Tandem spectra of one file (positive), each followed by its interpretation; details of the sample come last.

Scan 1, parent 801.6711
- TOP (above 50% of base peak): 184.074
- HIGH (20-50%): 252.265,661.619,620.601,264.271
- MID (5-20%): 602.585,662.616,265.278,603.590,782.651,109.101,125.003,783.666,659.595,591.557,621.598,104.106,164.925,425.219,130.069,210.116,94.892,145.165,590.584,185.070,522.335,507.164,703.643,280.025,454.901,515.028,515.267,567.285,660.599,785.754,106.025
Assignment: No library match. No formula scored well. Fragments with one fitting formula: 109.101 C8H13+, 104.106 C5H14NO+. RT = 453 s

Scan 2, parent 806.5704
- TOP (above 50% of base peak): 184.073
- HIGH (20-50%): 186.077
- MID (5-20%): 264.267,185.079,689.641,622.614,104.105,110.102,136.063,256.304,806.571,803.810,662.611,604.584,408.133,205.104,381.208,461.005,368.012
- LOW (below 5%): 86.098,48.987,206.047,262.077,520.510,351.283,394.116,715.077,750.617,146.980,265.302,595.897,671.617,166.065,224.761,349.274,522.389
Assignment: Fragments: 604.584 C43H74N+, 520.510 C34H66NO2+. Probably PC 38:6, C46H80NO8P, as [M+H]+. RT = 491 s

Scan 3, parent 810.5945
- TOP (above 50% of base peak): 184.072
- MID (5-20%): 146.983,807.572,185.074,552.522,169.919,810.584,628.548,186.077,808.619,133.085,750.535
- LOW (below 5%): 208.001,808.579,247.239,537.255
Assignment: Tentatively the lipid PC 38:4 (C46H84NO8P, [M+H]+). This scan alone may not settle the call. RT = 497 s

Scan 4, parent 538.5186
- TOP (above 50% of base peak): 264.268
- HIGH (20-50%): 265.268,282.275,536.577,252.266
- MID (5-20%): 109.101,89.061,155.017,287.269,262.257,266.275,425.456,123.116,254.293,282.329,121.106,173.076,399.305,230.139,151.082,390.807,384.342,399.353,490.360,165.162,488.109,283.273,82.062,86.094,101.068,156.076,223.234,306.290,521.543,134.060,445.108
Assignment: C34H68NO3+; most likely C34H67NO3 as [M+H]+. No structure assigned. RT = 555 s

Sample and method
Source given for the study: Pseudomonas aeruginosa group
Mass spectrometer: maXis
Material: sputum culture in artificial CF medium
Setting: pH 7.5
Study: WinCF pH Experiments
Accession: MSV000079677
